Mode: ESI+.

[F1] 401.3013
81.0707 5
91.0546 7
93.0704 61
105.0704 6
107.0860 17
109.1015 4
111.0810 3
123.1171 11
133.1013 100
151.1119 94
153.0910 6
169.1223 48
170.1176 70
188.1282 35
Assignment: Fragments with one fitting formula: 151.1119 C10H15O+, 133.1013 C10H13+, 123.1171 C9H15+, 107.0860 C8H11+, 105.0704 C8H9+, 93.0704 C7H9+, 91.0546 C7H7+. Candidate ion formulas, none certain: C21H41N2O5+, score 0.44. Retention time: 390 s.

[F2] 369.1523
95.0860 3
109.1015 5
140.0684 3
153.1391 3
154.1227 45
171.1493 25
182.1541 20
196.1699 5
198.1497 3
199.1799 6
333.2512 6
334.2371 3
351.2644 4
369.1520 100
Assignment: Composition C16H26NaO8+; not identified further. Another ion of the same compound would help confirm this. Retention time: 391 s.

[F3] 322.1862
85.0655 13 C5H9O+
89.0604 13 C4H9O2+
125.0972 10 C8H13O+
133.0500 10 C5H9O4+
134.0955 13
152.1070 14 C9H14NO+
157.0498 100 C7H9O4+
157.0864 12 C8H13O3+
194.1155 23
203.0915 16 C9H15O5+
259.1317 13
286.1869 12
304.1913 12
304.2268 35
Assignment: Ion formula probably C14H28NO7+. Confidence 0.63. Retention time: 399 s.

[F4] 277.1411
105.0186 7 C3H5O4+
115.0393 3
129.0186 9 C5H5O4+
133.0498 18 C5H9O4+
139.0031 3
157.0134 2
157.0497 96 C7H9O4+
200.1646 3
203.0916 2
231.1369 2
258.0505 2
259.0586 3
259.1333 2
277.1412 100 C14H22NaO4+ (precursor)
Assignment: Likely formula C14H22O4 ([M+Na]+, ion C14H22NaO4+). This scan alone may not settle the call. Confidence 0.70. Retention time: 402 s.

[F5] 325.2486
121.1014 24 C9H13+
133.1014 31 C10H13+
147.1170 27 C11H15+
154.1227 95 C9H16NO+
161.0961 26 C11H13O+
171.1493 55 C9H19N2O+
175.1119 29 C12H15O+
237.1640 27
255.1743 69
272.2011 42 C18H26NO+ (loss of 2 H2O + NH3)
273.1848 100
290.2115 66
291.1955 26
325.2488 35 C18H33N2O3+ (precursor)
Assignment: Likely formula C18H32N2O3 ([M+H]+, ion C18H33N2O3+). This scan alone may not settle the call. Confidence 0.79. Retention time: 404 s.

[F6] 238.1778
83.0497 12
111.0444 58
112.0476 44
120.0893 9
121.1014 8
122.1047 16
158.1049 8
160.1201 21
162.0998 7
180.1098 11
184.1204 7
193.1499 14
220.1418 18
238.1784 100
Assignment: Composition C12H25NNaO2+; not identified further. Another ion of the same compound would help confirm this. Retention time: 405 s.

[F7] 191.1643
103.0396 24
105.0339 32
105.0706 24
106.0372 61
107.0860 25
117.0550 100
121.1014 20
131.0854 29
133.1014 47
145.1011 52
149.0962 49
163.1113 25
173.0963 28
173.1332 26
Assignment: Ion formula probably C10H23O3+. This spectrum alone may not be enough to confirm it. Retention time: 408 s.

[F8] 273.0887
95.0496 5 C6H7O+
98.9845 7 H4O4P+
99.0445 11 C5H7O2+
99.0810 9 C6H11O+
107.0495 5 C7H7O+
115.0544 7 C9H7+
117.0702 14 C9H9+
175.0155 70 C6H8O4P+ (loss of C6H10O)
187.0154 68 C7H8O4P+ (loss of C5H10O)
197.0361 5 C9H10O3P+ (loss of C3H8O2)
197.1174 7
205.0263 7 C7H10O5P+ (loss of C5H8)
215.0468 100 C9H12O4P+ (loss of C3H6O)
255.0924 4
Assignment: Ion formula probably C12H18O5P+. Confidence 0.78. Retention time: 411 s.

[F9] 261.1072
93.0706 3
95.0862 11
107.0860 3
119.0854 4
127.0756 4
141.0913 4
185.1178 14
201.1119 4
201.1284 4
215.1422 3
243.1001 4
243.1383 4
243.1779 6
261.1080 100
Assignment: Fragments with one fitting formula: 127.0756 C7H11O2+, 119.0854 C9H11+, 107.0860 C8H11+, 95.0862 C7H11+, 93.0706 C7H9+. Retention time: 411 s.

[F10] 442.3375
87.0446 3
89.0602 2
93.0703 2
97.0653 3
99.0810 4 C6H11O+
101.0965 3
115.0758 9 C6H11O2+
117.0913 100 C6H13O2+
133.0860 2
151.1118 2
175.1331 43 C9H19O3+
233.1750 12 C12H25O4+
251.1857 5 C12H27O5+
425.3107 13
Assignment: Likely PPG (7), CC(O)COC(C)COC(C)COC(C)COC(C)COC(C)COC(C)CO (C21H44O8, [M+NH4]+). Class: Organooxygen compounds. Confidence 0.75. Retention time: 412 s.
Candidates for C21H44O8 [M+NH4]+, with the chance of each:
  PPG (7), CC(O)COC(C)COC(C)COC(C)COC(C)COC(C)COC(C)CO 0.75
  CC(O)COCC(C)OCC(C)OCC(C)OCC(C)OCC(C)OCC(C)O 0.04
  something else 0.21

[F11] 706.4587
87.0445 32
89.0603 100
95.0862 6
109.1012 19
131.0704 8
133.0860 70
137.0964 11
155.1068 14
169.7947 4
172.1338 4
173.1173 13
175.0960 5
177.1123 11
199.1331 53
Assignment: Candidate ion formulas, none certain: C32H68NO15+, score 0.70. Top candidate: [M+NH4]+ of C32H64O15. Assuming C32H68NO15+: fragments: 199.1331 C11H19O3+, 177.1123 C8H17O4+, 173.1173 C9H17O3+, 172.1338 C9H18NO2+, 155.1068 C9H15O2+, 137.0964 C9H13O+, 133.0860 C6H13O3+, 131.0704 C6H11O3+, 109.1012 C8H13+, 95.0862 C7H11+, 89.0603 C4H9O2+, 87.0445 C4H7O2+. Retention time: 415 s.

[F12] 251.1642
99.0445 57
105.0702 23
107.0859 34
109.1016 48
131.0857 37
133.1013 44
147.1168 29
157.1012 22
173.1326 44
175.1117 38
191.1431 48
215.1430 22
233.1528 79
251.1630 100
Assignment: Losses from the precursor: 2 H2O to 215.1430, C2H4O2 to 191.1431. Fragments with one fitting formula: 173.1326 C13H17+, 147.1168 C11H15+, 133.1013 C10H13+, 131.0857 C10H11+, 109.1016 C8H13+, 107.0859 C8H11+, 105.0702 C8H9+, 99.0445 C5H7O2+. Retention time: 416 s.

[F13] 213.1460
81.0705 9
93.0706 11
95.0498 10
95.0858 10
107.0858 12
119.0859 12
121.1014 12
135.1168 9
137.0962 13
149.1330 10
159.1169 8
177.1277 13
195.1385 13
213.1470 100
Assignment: Fragments with one fitting formula: 137.0962 C9H13O+. Retention time: 419 s.

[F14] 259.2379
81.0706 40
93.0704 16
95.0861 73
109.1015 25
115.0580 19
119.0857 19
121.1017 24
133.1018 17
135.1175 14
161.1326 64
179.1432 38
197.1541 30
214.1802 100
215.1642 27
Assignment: Losses from the precursor: C2H7N to 214.1802. Fragments with one fitting formula: 109.1015 C8H13+. Retention time: 422 s.

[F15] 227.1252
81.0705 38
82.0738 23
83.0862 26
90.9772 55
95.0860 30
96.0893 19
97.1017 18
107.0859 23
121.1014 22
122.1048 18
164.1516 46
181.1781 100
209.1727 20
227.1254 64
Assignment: Likely formula C10H20O4 ([M+Na]+, ion C10H20NaO4+). Retention time: 425 s.

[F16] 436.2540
83.0498 5 C5H7O+
101.0602 26 C5H9O2+ (piece *CCCCC(=O)O)
111.0444 45 C6H7O2+
129.0548 62 C6H9O3+
147.0652 52 C6H11O4+ (piece *OC(=O)CCCCC(=O)O)
183.1017 17 C10H15O3+
201.1122 100 C10H17O4+
219.1228 1
255.1584 2
311.1491 3
329.1595 12
347.1699 2
401.2174 6 C20H33O8+ (loss of H2O + NH3)
Assignment: Likely (AA-BD)2 linear, O=C(O)CCCCC(=O)OCCCCOC(=O)CCCCC(=O)OCCCCO (C20H34O9, [M+NH4]+). Class: Hydroxy acids and derivatives. Confidence 0.82. Retention time: 428 s.
Candidates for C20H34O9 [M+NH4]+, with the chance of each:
  (AA-BD)2 linear, O=C(O)CCCCC(=O)OCCCCOC(=O)CCCCC(=O)OCCCCO 0.82
  something else 0.18

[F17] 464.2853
89.0602 17 C4H9O2+
101.0599 11 C5H9O2+
103.0757 9 C5H11O2+
111.0445 30 C6H7O2+
129.0550 34 C6H9O3+
133.0863 8 C6H13O3+
147.0652 38 C6H11O4+
183.1013 12 C10H15O3+
201.1123 100 C10H17O4+
263.0866 9
288.1537 10
329.1599 20
401.2172 14 C20H33O8+ (loss of C2H9NO)
464.2794 18
Assignment: Likely formula C22H38O9 ([M+NH4]+, ion C22H42NO9+). Confidence 0.80. Retention time: 430 s.

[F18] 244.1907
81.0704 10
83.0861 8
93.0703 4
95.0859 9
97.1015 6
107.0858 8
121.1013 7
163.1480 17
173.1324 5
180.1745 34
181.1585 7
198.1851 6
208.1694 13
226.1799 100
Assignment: Likely formula C13H25NO3 ([M+H]+, ion C13H26NO3+). Retention time: 432 s.

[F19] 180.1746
81.0705 11 C6H9+ (loss of C6H13N)
84.0814 5 C5H10N+ (loss of C7H12)
93.0706 6 C7H9+ (loss of C5H13N)
95.0861 7 C7H11+ (loss of C5H11N)
96.0812 6 C6H10N+ (loss of C6H12)
97.1016 5 C7H13+ (loss of C5H9N)
105.0338 10
107.0861 8 C8H11+ (loss of C4H11N)
110.0967 5 C7H12N+ (loss of C5H10)
121.1013 7 C9H13+ (loss of C3H9N)
124.1122 5 C8H14N+ (loss of C4H8)
135.0442 13
163.1483 6 C12H19+ (loss of NH3)
180.1747 100 C12H22N+ (precursor)
Assignment: Composition C12H22N+; not identified further. May be an in-source fragment. Confidence 1.00. Retention time: 434 s.

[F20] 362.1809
83.0497 5 C5H7O+
83.0862 2
101.0602 3
111.0444 9 C6H7O2+
127.0756 3
129.0548 3
155.0703 60 C8H11O3+
155.1048 1
173.0809 46 C8H13O4+
191.1040 2
199.0964 3
217.1071 28 C10H17O5+
345.1545 100 C16H25O8+ (loss of NH3)
345.9765 2
Assignment: Tentatively 1,4,11,14-tetraoxacycloicosane-5,10,15,20-tetrone, O=C1CCCCC(=O)OCCOC(=O)CCCCC(=O)OCCO1 (C16H24O8, [M+NH4]+). Class: Carboxylic acids and derivatives. Confidence 0.54. Retention time: 437 s.
Candidates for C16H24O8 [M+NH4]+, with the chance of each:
  1,4,11,14-tetraoxacycloicosane-5,10,15,20-tetrone, O=C1CCCCC(=O)OCCOC(=O)CCCCC(=O)OCCO1 0.54
  1,6,11,16-tetraoxacycloicosane-2,5,12,15-tetrone, O=C1CCC(=O)OCCCCOC(=O)CCC(=O)OCCCCO1 0.03
  something else 0.43

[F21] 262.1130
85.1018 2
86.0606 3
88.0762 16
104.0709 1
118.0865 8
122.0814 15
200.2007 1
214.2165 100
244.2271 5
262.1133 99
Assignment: Ion formula probably C13H18NaO4+. The selected precursor is its M+1 isotope peak. Retention time: 439 s.

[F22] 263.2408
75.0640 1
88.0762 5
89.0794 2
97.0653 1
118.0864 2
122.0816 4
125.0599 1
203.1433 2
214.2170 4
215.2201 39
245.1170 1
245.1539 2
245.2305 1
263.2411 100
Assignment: Composition C14H32NO3+; not identified further. The selected precursor is its M+1 isotope peak. Retention time: 441 s.

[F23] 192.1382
81.0706 2
91.0548 5 C7H7+
93.0704 2
97.0655 1
97.1016 3
100.0762 15 C5H10NO+ (loss of C7H8)
109.0652 3
119.0494 100 C8H7O+ (loss of C4H11N)
121.1012 2
128.0197 1
139.1119 3
192.1383 95 C12H18NO+ (precursor)
Assignment: Tentatively DEET, CCN(CC)C(=O)c1cccc(C)c1 (C12H17NO, [M+H]+). Class: Benzene and substituted derivatives. Confidence 0.58. Retention time: 441 s.
Candidates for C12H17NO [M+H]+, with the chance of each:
  DEET, CCN(CC)C(=O)c1cccc(C)c1 0.58
  N,N-diethyl-4-methylbenzamide, CCN(CC)C(=O)c1ccc(C)cc1 0.06
  N,N-diethyl-2-methylbenzamide, CCN(CC)C(=O)c1ccccc1C 0.04
  something else 0.32

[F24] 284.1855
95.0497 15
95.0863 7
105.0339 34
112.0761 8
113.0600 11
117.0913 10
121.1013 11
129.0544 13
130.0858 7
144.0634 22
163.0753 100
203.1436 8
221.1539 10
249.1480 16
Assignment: Likely formula C15H22O4 ([M+NH4]+, ion C15H26NO4+). Retention time: 443 s.

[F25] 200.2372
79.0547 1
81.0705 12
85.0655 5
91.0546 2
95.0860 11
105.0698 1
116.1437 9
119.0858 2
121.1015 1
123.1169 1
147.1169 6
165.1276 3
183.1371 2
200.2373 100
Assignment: Ion formula probably C13H30N+. Retention time: 444 s.

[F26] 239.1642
85.0654 2
91.0548 2
95.0496 11 C6H7O+
105.0339 100 C7H5O+
113.0601 8 C6H9O2+
117.0913 2
121.1014 3
123.0443 2
161.1325 2
163.0754 84
185.1324 2
203.1429 2
221.1536 2
239.1628 2 C14H23O3+ (precursor)
Assignment: Likely formula C14H22O3 ([M+H]+, ion C14H23O3+). Confidence 0.85. Retention time: 445 s.

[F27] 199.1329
81.0705 8 C6H9+
83.0861 9 C6H11+
91.0549 6 C7H7+
93.0703 7 C7H9+
95.0859 8 C7H11+
100.0761 13
107.0860 7 C8H11+ (loss of C3H8O3)
109.1015 35 C8H13+ (loss of C3H6O3)
111.0806 5 C7H11O+ (loss of C4H8O2)
121.1015 7 C9H13+ (loss of C2H6O3)
143.0857 5
157.1010 5
182.1536 8
199.1328 100 C11H19O3+ (precursor)
Assignment: Likely formula C11H18O3 ([M+H]+, ion C11H19O3+). Confidence 0.88. Retention time: 447 s.

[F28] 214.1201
81.0705 18 C6H9+
83.0860 5 C6H11+
91.0546 4 C7H7+
95.0860 24 C7H11+
105.0702 4 C8H9+
109.1015 6 C8H13+
119.0857 10 C9H11+ (loss of C3H6NNaO)
133.1010 4 C10H13+ (loss of C2H4NNaO)
147.1171 5 C11H15+ (loss of CH2NNaO)
161.1325 8 C12H17+ (loss of NNaO)
179.1428 6
182.1542 4
197.1539 4
214.1201 100 C12H17NNaO+ (precursor)
Assignment: Ion formula probably C12H17NNaO+. Confidence 0.59. Retention time: 453 s.

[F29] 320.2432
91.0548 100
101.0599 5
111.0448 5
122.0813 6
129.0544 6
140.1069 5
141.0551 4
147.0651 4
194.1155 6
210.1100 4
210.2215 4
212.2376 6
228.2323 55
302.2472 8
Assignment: Candidate ion formulas, none certain: C16H34NO5+, score 0.77. Assuming C16H34NO5+: fragment formulas: 228.2323 C14H30NO+, 212.2376 C14H30N+, 147.0651 C6H11O4+, 129.0544 C6H9O3+, 111.0448 C6H7O2+, 101.0599 C5H9O2+, 91.0548 C7H7+. Retention time: 455 s.

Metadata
MS platform: Q Exactive
Run type: blank
Study: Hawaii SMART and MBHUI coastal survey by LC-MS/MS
Keywords: DOM, Hawaii, Non-targeted LC-MS/MS
